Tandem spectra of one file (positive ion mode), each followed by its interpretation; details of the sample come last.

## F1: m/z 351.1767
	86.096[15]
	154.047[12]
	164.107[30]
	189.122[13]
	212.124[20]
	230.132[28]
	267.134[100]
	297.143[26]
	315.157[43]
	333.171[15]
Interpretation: Mass differences fit 2 H2O to 315.157. Low-mass fragments fit 86.096 C5H12N+. RT 1.7 min.

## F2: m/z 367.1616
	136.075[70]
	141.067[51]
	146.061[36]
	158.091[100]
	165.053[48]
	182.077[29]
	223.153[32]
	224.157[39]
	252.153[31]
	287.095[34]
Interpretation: Fragment formulas: 146.061 C9H8NO+, 141.067 C6H9N2O2+, 136.075 C8H10NO+. C16H23N4O6+; most likely C16H22N4O6 as [M+H]+. No structure assigned. Likely class: Polypeptides. RT 1.7 min.
Structure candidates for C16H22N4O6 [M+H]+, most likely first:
  47% Asn-Ala-Tyr, CC(NC(=O)C(N)CC(N)=O)C(=O)NC(Cc1ccc(O)cc1)C(=O)O
  53% other

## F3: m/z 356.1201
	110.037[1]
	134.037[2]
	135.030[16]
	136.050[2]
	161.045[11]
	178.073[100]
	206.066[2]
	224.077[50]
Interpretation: Mass differences fit C5H8O4 to 224.077. C13H18N5O7+; most likely C13H17N5O7 as [M+H]+. No structure assigned. This scan alone may not settle the call. RT 1.8 min.
Structure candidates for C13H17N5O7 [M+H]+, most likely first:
  33% CC(Nc1nc(O)c2ncn(C3OC(CO)C(O)C3O)c2n1)C(=O)O
  3% CC(C(=O)O)C12N=CN(C3OC(CO)C(O)C3O)C1=NC(=N)NC2=O
  64% other

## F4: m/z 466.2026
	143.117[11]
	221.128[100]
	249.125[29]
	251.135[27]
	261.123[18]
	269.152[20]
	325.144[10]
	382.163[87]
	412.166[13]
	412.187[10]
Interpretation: Main product ions: 382.163 C17H24N3O7+, 249.125 C13H17N2O3+, 221.128 C12H17N2O2+, 143.117 C7H15N2O+. Ion formula probably C18H32N3O11+. RT 1.8 min.

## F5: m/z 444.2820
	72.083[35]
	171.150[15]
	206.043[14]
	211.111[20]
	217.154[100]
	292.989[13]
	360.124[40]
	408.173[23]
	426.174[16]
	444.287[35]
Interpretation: Ion formula probably C20H38N5O6+. RT 1.8 min.

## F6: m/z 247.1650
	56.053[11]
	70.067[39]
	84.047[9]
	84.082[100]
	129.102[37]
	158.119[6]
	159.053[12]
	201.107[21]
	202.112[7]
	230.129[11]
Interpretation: Fragments: 158.119 C8H16NO2+, 129.102 C6H13N2O+, 84.082 C5H10N+. C11H23N2O4+; most likely C11H22N2O4 as [M+H]+. No structure assigned. RT 1.8 min.
Structure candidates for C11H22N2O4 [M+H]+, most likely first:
  14% H-Lys(Boc)-OH, CC(C)(C)OC(=O)NCCCCC(N)C(=O)O
  7% Boc-Lys-OH, CC(C)(C)OC(=O)NC(CCCCN)C(=O)O
  79% other

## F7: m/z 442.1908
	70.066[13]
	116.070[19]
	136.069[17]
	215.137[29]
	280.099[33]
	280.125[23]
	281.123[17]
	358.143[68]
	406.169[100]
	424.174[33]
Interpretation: Mass differences fit 2 H2O to 406.169. Ion formula probably C20H29N2O9+. The selected precursor is its M+1 isotope peak. RT 1.8 min.

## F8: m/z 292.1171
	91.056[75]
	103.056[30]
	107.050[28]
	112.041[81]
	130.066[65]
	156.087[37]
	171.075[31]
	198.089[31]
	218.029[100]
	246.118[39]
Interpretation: Mass differences fit C6H10O5 to 130.066. Peaks explained: 130.066 C9H8N+, 107.050 C7H7O+. Ion formula probably C15H18NO5+. Some main peaks are unassigned, so the spectrum may be mixed. RT 1.9 min.

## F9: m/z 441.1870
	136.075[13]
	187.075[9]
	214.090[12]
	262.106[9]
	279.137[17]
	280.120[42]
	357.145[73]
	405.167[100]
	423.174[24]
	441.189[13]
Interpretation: Mass differences fit 2 H2O to 405.167, C6H10O5 to 279.137. Peaks explained: 405.167 C20H25N2O7+, 357.145 C19H21N2O5+. C20H29N2O9+; most likely C20H28N2O9 as [M+H]+. No structure assigned. RT 1.9 min.
Structure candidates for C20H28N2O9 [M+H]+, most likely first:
  9% O=C(CNC(Cc1ccc(O)cc1)C(=O)N1CCCC1C(=O)O)C(O)C(O)C(O)CO (in silico)
  5% O=C(O)C1CCCN1C(=O)C(Cc1ccc(O)cc1)NCC1(O)OC(CO)C(O)C1O (in silico)
  86% other

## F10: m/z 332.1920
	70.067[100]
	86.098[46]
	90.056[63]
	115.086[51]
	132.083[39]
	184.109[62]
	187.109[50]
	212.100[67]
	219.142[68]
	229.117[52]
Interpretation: Low-mass fragments fit 115.086 C5H11N2O+, 90.056 C3H8NO2+. RT 1.9 min.

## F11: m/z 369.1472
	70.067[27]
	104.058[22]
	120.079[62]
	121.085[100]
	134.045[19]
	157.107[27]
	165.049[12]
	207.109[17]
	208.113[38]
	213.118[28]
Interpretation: Ion formula probably C17H23N2O7+. The selected precursor is its M+2 isotope peak. RT 1.9 min.

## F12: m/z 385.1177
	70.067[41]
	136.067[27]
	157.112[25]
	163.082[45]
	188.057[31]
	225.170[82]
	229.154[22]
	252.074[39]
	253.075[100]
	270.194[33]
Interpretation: Mass differences fit C5H8O4 to 253.075. RT 1.9 min.

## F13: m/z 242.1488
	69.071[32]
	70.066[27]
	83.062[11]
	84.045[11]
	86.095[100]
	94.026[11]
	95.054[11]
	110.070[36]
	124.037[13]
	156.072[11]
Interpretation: Low-mass fragments fit 84.045 C4H6NO+, 70.066 C4H8N+, 69.071 C5H9+. RT 1.9 min.

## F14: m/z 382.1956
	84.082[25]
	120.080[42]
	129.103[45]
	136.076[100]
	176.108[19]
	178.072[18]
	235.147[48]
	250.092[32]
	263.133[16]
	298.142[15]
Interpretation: C16H29N3NaO6+; most likely C16H29N3O6 as [M+Na]+. No structure assigned. This ion alone may not settle the call. RT 1.9 min.

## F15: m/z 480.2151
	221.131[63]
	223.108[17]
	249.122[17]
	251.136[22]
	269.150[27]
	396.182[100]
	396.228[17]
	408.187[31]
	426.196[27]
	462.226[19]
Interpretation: No annotation. RT 1.9 min.

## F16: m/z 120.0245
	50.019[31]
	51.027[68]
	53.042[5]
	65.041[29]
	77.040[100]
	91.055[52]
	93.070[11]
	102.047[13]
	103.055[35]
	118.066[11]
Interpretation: Unknown. RT 2.0 min.

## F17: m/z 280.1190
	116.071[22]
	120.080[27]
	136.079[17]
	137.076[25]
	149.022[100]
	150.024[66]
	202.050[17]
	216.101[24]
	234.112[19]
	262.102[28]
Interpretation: Peaks explained: 120.080 C8H10N+, 116.071 C5H10NO2+. Ion formula probably C14H18NO5+. RT 2.0 min.

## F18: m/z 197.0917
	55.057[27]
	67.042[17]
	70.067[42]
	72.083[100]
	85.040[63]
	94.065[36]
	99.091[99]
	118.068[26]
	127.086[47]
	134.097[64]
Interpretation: Main product ions: 127.086 C6H11N2O+, 99.091 C5H11N2+, 85.040 C3H5N2O+. C9H13N2O3+; most likely C9H12N2O3 as [M+H]+. No structure assigned. RT 2.0 min.

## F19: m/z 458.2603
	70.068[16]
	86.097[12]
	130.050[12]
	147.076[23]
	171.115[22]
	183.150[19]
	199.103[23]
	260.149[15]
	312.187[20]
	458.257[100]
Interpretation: Low-mass fragments fit 147.076 C5H11N2O3+, 130.050 C5H8NO3+, 86.097 C5H12N+. RT 2.0 min.

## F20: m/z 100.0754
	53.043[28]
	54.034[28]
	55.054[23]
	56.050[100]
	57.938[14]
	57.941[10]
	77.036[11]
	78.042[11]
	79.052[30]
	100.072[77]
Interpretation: Mass differences fit CH3NO to 55.054, C2H6O to 54.034. Low-mass fragments fit 56.050 C3H6N+, 55.054 C4H7+, 54.034 C3H4N+. Ranked ion formulas (unconfirmed): C5H10NO+ (score 0.26, explains 33%). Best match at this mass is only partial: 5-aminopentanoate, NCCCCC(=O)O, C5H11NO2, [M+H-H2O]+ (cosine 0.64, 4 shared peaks). RT 2.0 min.

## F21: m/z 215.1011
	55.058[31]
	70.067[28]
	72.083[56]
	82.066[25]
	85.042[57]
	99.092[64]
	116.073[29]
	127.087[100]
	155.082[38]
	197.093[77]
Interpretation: Ion formula probably C9H15N2O4+. This ion alone may not settle the call. RT 2.0 min.

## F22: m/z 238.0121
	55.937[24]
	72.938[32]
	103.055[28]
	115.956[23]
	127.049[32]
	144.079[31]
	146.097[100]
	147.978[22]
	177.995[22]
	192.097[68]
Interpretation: No annotation. RT 2.1 min.

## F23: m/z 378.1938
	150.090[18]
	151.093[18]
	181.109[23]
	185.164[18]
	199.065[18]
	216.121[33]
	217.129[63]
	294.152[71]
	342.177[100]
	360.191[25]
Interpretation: C16H29N2O8+; most likely C16H28N2O8 as [M+H]+. No structure assigned. The selected precursor is its M+1 isotope peak. RT 2.1 min.

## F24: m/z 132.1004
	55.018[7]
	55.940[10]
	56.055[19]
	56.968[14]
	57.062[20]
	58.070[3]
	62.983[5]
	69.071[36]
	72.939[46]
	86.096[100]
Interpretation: Mass differences fit CH2O2 to 86.096. Low-mass fragments fit 86.096 C5H12N+. RT 2.1 min.

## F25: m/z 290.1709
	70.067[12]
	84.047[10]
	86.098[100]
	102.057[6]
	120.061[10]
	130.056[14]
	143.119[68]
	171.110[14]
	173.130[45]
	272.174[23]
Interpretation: C12H24N3O5+; most likely C12H23N3O5 as [M+H]+. No structure assigned. Likely class: Polypeptides. This scan alone may not settle the call. RT 2.1 min.
Structure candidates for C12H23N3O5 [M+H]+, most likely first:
  41% Ile-Ser-Ala, CCC(C)C(N)C(=O)NC(CO)C(=O)NC(C)C(=O)O
  9% Leu-Ser-Ala, CC(C)CC(N)C(=O)NC(CO)C(=O)NC(C)C(=O)O
  50% other

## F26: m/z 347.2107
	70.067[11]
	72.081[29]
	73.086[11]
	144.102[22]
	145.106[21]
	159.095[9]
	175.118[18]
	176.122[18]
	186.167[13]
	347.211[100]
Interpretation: Low-mass fragments fit 72.081 C4H10N+. Ranked ion formulas (unconfirmed): C15H31N4O3S+ (score 0.10, explains 57%). RT 2.1 min.

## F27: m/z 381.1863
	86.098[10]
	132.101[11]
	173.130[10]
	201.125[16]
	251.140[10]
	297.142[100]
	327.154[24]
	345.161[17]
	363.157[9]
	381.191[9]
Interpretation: Mass differences fit 3 H2O to 327.154, C6H12O6 to 201.125. Main product ions: 251.140 C13H19N2O3+, 201.125 C9H17N2O3+, 173.130 C8H17N2O2+, 132.101 C6H14NO2+. C15H29N2O9+; most likely C15H28N2O9 as [M+H]+. No structure assigned. RT 2.1 min.

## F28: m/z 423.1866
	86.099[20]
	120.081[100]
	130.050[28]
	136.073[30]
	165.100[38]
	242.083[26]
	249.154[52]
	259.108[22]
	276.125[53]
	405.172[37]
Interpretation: Peaks explained: 276.125 C15H18NO4+, 136.073 C3H10N3O3+, 120.081 C8H10N+. C19H27N4O7+; most likely C19H26N4O7 as [M+H]+. No structure assigned. RT 2.1 min.
Structure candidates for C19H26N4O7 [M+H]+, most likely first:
  20% Phe-Glu-Gln, NC(=O)CCC(NC(=O)C(CCC(=O)O)NC(=O)C(N)Cc1ccccc1)C(=O)O
  10% Phe-Gln-Glu, NC(=O)CCC(NC(=O)C(N)Cc1ccccc1)C(=O)NC(CCC(=O)O)C(=O)O
  3% Glu-Phe-Gln, NC(=O)CCC(NC(=O)C(Cc1ccccc1)NC(=O)C(N)CCC(=O)O)C(=O)O
  67% other

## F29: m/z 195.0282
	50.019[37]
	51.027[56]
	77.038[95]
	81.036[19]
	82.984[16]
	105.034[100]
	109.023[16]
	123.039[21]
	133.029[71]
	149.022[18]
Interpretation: Main product ions: 105.034 C7H5O+, 77.038 C6H5+. C9H7O5+; most likely C9H6O5 as [M+H]+. No structure assigned. RT 2.1 min.

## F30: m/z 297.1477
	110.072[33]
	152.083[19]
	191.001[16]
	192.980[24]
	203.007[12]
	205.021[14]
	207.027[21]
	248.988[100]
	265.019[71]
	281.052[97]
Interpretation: No confident match or formula. RT 2.1 min.

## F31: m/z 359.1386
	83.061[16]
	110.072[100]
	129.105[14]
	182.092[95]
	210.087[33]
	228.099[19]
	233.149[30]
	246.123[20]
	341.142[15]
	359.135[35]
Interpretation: Peaks explained: 246.123 C13H16N3O2+, 233.149 C10H21N2O4+, 228.099 C9H14N3O4+, 210.087 C9H12N3O3+, 182.092 C8H12N3O2+, 110.072 C5H8N3+. C14H23N4O5S+; most likely C14H22N4O5S as [M+H]+. No structure assigned. RT 2.1 min.
Structure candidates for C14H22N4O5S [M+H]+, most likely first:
  11% CSCCC(NC(=O)C(Cc1cnc[nH]1)NC(=O)C(C)O)C(=O)O (in silico)
  89% other

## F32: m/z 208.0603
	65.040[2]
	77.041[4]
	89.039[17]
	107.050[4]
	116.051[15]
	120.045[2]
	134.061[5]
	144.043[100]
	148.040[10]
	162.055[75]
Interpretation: Mass differences fit CH2O2 to 162.055, C2H4O2 to 148.040. Main product ions: 162.055 C9H8NO2+, 148.040 C8H6NO2+, 116.051 C8H6N+, 89.039 C7H5+. C10H10NO4+; most likely C10H9NO4 as [M+H]+. No structure assigned. Likely class: Indoles and derivatives. RT 2.1 min.
Structure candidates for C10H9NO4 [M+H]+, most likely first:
  14% 2-(7-hydroxy-2-oxo-1,3-dihydroindol-3-yl)acetic acid, O=C(O)CC1C(=O)Nc2c(O)cccc21
  5% 2-(6-hydroxy-2-oxo-1,3-dihydroindol-3-yl)acetic acid, O=C(O)CC1C(=O)Nc2cc(O)ccc21
  3% 2-(5-hydroxy-2-oxo-1,3-dihydroindol-3-yl)acetic acid, O=C(O)CC1C(=O)Nc2ccc(O)cc21 (in silico)
  78% other

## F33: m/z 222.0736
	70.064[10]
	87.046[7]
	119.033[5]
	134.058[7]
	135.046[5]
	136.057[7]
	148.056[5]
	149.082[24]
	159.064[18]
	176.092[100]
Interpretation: Ion formula C9H13NNaO4+; adduct and structure open. This ion alone may not settle the call. Some main peaks are unassigned, so the spectrum may be mixed. RT 2.2 min.

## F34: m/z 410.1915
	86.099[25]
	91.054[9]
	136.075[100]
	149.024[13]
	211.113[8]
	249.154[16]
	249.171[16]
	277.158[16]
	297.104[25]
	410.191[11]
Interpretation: Fragments: 149.024 C8H5O3+, 136.075 C8H10NO+, 91.054 C7H7+. Ion formula probably C19H28N3O7+. RT 2.2 min.
Structure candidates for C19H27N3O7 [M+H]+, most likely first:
  14% Leu-Tyr-Asp, CC(C)CC(N)C(=O)NC(Cc1ccc(O)cc1)C(=O)NC(CC(=O)O)C(=O)O
  13% Tyr-Leu-Asp, CC(C)CC(NC(=O)C(N)Cc1ccc(O)cc1)C(=O)NC(CC(=O)O)C(=O)O
  7% Tyr-Asp-Ile, CCC(C)C(NC(=O)C(CC(=O)O)NC(=O)C(N)Cc1ccc(O)cc1)C(=O)O
  7% Tyr-Asp-Leu, CC(C)CC(NC(=O)C(CC(=O)O)NC(=O)C(N)Cc1ccc(O)cc1)C(=O)O
  7% Tyr-Ile-Asp, CCC(C)C(NC(=O)C(N)Cc1ccc(O)cc1)C(=O)NC(CC(=O)O)C(=O)O
  52% other

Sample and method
Source given for the study: vinegar
Acquired on: Agilent 5977B,  TripleTOF5600
Material: commercial vinegar
Data set: Comprehensive Metabolomic Comparison of Five Cereal Vinegars Using Non-Targeted and Chemical Isotope Labeling LC-MS Analysis
Repository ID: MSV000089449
